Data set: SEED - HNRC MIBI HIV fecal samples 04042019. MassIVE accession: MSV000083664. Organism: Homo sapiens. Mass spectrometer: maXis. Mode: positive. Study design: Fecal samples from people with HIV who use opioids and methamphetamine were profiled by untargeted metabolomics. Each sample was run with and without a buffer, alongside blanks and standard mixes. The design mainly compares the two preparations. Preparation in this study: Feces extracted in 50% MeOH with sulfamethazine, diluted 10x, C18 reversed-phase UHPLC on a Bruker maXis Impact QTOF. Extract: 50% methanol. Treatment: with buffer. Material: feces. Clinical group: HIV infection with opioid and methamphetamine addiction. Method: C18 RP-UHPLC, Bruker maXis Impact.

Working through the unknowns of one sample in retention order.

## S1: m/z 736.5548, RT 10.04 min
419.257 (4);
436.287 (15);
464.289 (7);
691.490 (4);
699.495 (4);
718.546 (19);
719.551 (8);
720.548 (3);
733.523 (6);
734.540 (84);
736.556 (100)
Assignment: Tentative composition C44H75NNaO6+. This scan alone may not settle the call.

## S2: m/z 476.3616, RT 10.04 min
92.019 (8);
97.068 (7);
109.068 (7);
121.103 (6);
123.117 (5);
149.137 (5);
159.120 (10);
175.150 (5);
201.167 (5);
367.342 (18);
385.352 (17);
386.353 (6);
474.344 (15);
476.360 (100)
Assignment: By mass alone: 123.117 C9H15+, 121.103 C9H13+. No confident formula. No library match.

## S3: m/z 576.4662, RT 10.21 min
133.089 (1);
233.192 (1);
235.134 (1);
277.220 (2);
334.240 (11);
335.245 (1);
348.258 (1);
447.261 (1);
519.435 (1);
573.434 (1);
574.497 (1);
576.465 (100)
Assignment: Tentative formulas, best first: C35H62NO5+, score 0.16. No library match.

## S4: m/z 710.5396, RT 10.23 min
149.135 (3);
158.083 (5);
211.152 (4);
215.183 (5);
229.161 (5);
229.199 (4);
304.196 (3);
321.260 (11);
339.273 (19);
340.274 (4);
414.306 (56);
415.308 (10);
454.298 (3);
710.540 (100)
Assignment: Tentative composition C44H72NO6+. This scan alone may not settle the call.
Structure candidates for C44H71NO6 [M+H]+, most likely first: CCC=CCC=CCC=CCCCCCCCC(=O)OC1CCC2(C)C(CCC3C2CC(O)C2(C)C(C(C)CCC(=O)NCC(=O)O)CCC32)C1, p=0.26 | not listed, p=0.74
Peak assignments: 158.083 C7H12NO3+ | 229.161 C16H21O+ | 321.260 C24H33+ | 339.273 C24H35O+ | 414.306 C26H40NO3+ | 454.298 C28H40NO4+ | 710.540 C44H72NO6+ precursor

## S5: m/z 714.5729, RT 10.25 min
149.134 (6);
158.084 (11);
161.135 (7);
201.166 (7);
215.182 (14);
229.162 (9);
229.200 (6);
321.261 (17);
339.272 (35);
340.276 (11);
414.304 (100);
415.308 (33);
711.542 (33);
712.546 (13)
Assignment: Likely formula C44H75NO6 ([M+H]+, ion C44H76NO6+). This scan alone may not settle the call.
Peak assignments: 149.134 C11H17+ | 201.166 C15H21+ | 215.182 C16H23+ | 321.261 C24H33+ | 339.272 C24H35O+ | 414.304 C26H40NO3+

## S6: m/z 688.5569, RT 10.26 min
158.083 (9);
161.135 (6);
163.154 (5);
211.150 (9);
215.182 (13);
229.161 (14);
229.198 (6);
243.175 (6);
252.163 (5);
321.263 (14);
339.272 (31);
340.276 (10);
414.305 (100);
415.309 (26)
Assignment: Tentatively CCCCCCCCCCCCCCCC(=O)OC1CCC2(C)C(CCC3C2CC(O)C2(C)C(C(C)CCC(=O)NCC(=O)O)CCC32)C1 or a related isomer (C42H73NO6, [M+H]+).
Structure candidates for C42H73NO6 [M+H]+, most likely first: CCCCCCCCCCCCCCCC(=O)OC1CCC2(C)C(CCC3C2CC(O)C2(C)C(C(C)CCC(=O)NCC(=O)O)CCC32)C1, p=0.59 | CCCCCCCCCCCCCCCC(=O)OC1CC2C(CCC3CC(O)CCC32C)C2CCC(C(C)CCC(=O)NCC(=O)O)C12C (in silico), p=0.03 | not listed, p=0.38
Peak assignments: 158.083 C7H12NO3+ | 211.150 C16H19+ | 215.182 C16H23+ | 229.161 C16H21O+ | 229.198 C17H25+ | 243.175 C17H23O+ | 321.263 C17H37O5+ | 339.272 C24H35O+ | 414.305 C26H40NO3+

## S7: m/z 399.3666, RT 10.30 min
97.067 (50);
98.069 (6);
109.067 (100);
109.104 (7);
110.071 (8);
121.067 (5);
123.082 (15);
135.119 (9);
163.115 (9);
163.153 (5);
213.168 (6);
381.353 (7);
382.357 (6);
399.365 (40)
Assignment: By mass alone: 135.119 C10H15+, 123.082 C8H11O+. No confident formula. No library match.

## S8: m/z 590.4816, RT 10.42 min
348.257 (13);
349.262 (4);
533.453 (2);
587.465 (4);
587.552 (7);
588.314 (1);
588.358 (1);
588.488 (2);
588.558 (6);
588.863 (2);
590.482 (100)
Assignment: Tentative composition C34H65NNaO5+. This scan alone may not settle the call.

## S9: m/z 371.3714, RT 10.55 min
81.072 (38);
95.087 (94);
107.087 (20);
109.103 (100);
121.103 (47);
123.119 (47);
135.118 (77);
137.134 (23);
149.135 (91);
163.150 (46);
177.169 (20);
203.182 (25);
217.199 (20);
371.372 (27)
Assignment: The ion is C27H47+.
Peak assignments: 95.087 C7H11+ | 107.087 C8H11+ | 121.103 C9H13+ | 135.118 C10H15+ | 137.134 C10H17+ | 149.135 C11H17+ | 163.150 C12H19+ | 203.182 C15H23+ (loss of C12H24) | 371.372 C27H47+ precursor

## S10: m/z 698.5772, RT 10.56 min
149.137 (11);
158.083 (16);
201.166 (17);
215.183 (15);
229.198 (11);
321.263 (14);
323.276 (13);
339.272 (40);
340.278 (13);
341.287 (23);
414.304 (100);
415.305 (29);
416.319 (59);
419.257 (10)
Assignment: By mass alone: 158.083 C7H12NO3+. No confident formula. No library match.

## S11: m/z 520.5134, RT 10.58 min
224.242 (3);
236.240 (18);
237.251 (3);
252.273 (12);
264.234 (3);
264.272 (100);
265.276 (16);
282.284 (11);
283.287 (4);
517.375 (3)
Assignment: Tentative composition C34H66NO2+. Another ion of the same compound would help confirm this. Some main peaks are unassigned, so the spectrum may be mixed.

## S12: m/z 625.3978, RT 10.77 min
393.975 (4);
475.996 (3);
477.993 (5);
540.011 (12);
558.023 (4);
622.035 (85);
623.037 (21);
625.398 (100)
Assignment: Tentative composition C32H58NaO10+. Another ion of the same compound would help confirm this. Some main peaks are unassigned, so the spectrum may be mixed.

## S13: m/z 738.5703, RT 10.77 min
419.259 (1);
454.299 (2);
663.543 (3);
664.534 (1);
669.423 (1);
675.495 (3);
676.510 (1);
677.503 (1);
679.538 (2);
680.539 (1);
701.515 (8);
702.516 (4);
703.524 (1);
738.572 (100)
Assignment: Tentative composition C44H77NNaO6+. Another ion of the same compound would help confirm this.

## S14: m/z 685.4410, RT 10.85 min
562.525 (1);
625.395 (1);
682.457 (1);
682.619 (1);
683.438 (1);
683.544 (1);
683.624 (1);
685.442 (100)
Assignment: Tentative composition C42H63NaO4P+. Another ion of the same compound would help confirm this.

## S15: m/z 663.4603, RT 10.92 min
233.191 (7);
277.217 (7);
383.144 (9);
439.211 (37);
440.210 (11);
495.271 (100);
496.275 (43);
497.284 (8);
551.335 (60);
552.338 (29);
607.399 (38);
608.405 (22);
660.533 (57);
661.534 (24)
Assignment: Likely Tris(2,4-di-tert-butylphenyl)phosphate, CC(C)(C)c1ccc(OP(=O)(Oc2ccc(C(C)(C)C)cc2C(C)(C)C)Oc2ccc(C(C)(C)C)cc2C(C)(C)C)c(C(C)(C)C)c1 (C42H63O4P, [M+H]+).
Structure candidates for C42H63O4P [M+H]+, most likely first: Tris(2,4-di-tert-butylphenyl)phosphate, CC(C)(C)c1ccc(OP(=O)(Oc2ccc(C(C)(C)C)cc2C(C)(C)C)Oc2ccc(C(C)(C)C)cc2C(C)(C)C)c(C(C)(C)C)c1, p=0.81 | not listed, p=0.19
Peak assignments: 233.191 C16H25O+ | 383.144 C22H24O4P+ | 495.271 C30H40O4P+ (loss of C12H24) | 497.284 C30H42O4P+ (loss of C12H22) | 551.335 C34H48O4P+ (loss of C8H16) | 607.399 C38H56O4P+ (loss of C4H8) | 608.405 C38H57O4P+•

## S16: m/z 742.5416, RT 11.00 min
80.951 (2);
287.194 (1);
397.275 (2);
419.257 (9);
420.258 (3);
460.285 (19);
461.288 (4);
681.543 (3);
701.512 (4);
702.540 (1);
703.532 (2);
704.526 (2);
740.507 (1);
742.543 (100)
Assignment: Tentative composition C39H78NNaO8P+. This scan alone may not settle the call.

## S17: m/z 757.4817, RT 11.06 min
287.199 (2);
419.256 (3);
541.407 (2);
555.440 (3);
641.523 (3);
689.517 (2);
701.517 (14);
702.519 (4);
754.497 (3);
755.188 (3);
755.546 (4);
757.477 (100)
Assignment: Tentative composition C39H70N2O10P+. This scan alone may not settle the call.

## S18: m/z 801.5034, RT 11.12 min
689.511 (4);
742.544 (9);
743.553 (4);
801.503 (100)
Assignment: Tentative composition C46H70N2NaO8+.

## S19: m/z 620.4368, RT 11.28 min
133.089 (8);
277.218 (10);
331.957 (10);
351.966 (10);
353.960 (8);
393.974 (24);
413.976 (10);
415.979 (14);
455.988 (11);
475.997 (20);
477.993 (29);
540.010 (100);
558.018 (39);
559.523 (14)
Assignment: Tentative composition C32H62NO10+. This scan alone may not settle the call. Some main peaks are unassigned, so the spectrum may be mixed.

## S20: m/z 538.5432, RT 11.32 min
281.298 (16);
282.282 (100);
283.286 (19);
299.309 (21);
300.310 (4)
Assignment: Tentative composition C34H69N2O2+. The selected precursor is its M+1 isotope peak.

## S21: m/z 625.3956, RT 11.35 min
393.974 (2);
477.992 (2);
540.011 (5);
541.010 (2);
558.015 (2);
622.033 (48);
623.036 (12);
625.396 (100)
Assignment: Tentative composition C32H58NaO10+. Another ion of the same compound would help confirm this.

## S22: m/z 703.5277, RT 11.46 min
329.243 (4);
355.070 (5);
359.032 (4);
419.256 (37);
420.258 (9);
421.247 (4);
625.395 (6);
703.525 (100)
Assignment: Tentative composition C39H72N2NaO7+. This scan alone may not settle the call.
Peak assignments: 419.256 C21H36N2NaO5+ | 421.247 C21H36NNaO6+• | 703.525 C39H72N2NaO7+ precursor

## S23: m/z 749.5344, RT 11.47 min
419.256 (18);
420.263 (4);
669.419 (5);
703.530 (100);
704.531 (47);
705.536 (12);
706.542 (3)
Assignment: Losses from the precursor: CH2O2 to 703.530. Tentative formulas, best first: C42H73N2O9+, score 0.57. If right, neutral C42H72N2O9, [M+H]+. If C42H73N2O9+: fragments: 703.530 C41H71N2O7+, 419.256 C23H35N2O5+. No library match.

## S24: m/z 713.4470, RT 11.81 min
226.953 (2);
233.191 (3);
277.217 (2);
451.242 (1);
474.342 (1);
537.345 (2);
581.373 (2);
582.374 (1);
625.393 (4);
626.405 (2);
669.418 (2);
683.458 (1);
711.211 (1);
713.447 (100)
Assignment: Tentative composition C36H66NaO12+. Another ion of the same compound would help confirm this.
Peak assignments: 537.345 C28H50NaO8+ (loss of C8H16O4) | 581.373 C30H54NaO9+ (loss of C6H12O3) | 625.393 C32H58NaO10+ (loss of C4H8O2) | 669.418 C34H62NaO11+ (loss of C2H4O) | 713.447 C36H66NaO12+ precursor

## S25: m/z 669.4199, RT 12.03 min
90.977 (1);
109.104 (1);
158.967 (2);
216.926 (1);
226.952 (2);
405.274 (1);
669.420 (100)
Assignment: The ion is C34H62NaO11+. Another ion of the same compound would help confirm this.

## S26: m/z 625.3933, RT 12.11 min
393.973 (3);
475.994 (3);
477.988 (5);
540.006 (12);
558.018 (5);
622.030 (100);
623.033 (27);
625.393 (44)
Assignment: The ion is C32H58NaO10+. Another ion of the same compound would help confirm this. Some main peaks are unassigned, so the spectrum may be mixed.

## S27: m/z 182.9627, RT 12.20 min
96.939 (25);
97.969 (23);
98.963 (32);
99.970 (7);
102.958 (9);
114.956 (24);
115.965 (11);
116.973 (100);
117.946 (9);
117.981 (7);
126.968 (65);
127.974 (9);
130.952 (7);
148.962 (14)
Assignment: Likely inorganic or metal-containing ion.

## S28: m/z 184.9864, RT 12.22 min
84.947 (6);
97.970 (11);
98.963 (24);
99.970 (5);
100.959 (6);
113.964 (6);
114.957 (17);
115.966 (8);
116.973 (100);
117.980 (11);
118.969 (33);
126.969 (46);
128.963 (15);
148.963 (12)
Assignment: Likely inorganic or metal-containing ion.

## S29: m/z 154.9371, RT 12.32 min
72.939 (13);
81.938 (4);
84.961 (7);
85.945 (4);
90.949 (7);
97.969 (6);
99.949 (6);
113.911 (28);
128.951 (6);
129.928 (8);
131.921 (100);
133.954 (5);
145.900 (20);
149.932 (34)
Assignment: Likely inorganic or metal-containing ion.

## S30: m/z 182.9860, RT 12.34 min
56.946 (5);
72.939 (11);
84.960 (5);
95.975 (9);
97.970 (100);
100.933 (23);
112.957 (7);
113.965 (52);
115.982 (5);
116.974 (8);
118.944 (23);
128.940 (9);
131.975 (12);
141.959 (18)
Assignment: Likely inorganic or metal-containing ion.

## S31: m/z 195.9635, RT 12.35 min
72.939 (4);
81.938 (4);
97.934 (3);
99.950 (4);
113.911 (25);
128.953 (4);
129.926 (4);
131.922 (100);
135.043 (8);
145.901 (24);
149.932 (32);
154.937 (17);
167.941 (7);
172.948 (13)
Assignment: Likely inorganic or metal-containing ion.
